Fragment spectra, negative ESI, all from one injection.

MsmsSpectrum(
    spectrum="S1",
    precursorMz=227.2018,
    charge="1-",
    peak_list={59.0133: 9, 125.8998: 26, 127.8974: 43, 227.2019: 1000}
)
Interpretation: Tentative composition C14H27O2-. RT 42.0 min.

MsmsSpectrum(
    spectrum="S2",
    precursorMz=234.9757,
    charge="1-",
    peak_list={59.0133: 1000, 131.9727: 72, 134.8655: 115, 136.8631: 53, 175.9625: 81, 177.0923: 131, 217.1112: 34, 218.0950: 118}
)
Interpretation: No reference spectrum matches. Candidate ion formulas, none certain: C6H4ClN2O6- 0.18. Low-mass fragments fit 59.0133 C2H3O2-. RT 42.1 min.

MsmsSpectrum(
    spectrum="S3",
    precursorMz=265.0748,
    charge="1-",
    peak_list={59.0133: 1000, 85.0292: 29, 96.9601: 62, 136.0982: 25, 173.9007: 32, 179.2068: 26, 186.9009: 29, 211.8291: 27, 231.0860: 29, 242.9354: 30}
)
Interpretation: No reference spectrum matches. Candidate ion formulas, none certain: C10H17O6S- 0.46. Low-mass fragments fit 59.0133 C2H3O2-. RT 42.9 min.

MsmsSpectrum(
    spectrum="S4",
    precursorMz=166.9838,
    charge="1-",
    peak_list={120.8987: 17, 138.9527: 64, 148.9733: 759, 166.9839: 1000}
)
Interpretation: Probably not a sample metabolite as such: iron adduct ion, FeC3H11O2S-. This scan alone may not settle the call. (p = 0.80). RT 43.4 min.

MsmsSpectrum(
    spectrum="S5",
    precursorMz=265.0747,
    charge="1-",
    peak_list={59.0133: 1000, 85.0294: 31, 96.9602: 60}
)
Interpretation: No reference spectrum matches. Candidate ion formulas, none certain: C10H17O6S- 0.62; C12H14N2O3P- 0.20. The first would be C10H18O6S as [M-H]-. Assuming C10H17O6S-: main product ions: 96.9602 HO4S-, 59.0133 C2H3O2-. RT 44.0 min.

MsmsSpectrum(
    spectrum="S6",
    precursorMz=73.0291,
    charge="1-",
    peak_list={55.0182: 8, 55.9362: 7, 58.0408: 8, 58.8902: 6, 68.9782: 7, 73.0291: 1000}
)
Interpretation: Tentative composition C3H5O2-. RT 44.1 min.

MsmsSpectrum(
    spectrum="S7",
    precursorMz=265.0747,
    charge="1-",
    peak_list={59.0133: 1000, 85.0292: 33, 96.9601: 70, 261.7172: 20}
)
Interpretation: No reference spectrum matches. Candidate ion formulas, none certain: C10H17O6S- 0.76; C13H14ClN2O2- 0.10. The first would be C10H18O6S as [M-H]-. Assuming C10H17O6S-: peaks explained: 96.9601 HO4S-, 59.0133 C2H3O2-. RT 44.7 min.

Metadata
Sample origin: Mus musculus
Instrument: Thermo Exactive Plus Orbitrap
Study design: Mouse bone marrow-derived macrophages were stimulated with LPS, cystine starvation, or both to study a lytic cell death driven by innate immune signaling and metabolic disruption. Polar metabolites were profiled by untargeted HILIC LC-MS in positive and negative modes.
Genotype: wild type
Treatment: LPS
Method: HILIC, negative mode
Material: bone marrow-derived macrophages
Time: 9 h
Data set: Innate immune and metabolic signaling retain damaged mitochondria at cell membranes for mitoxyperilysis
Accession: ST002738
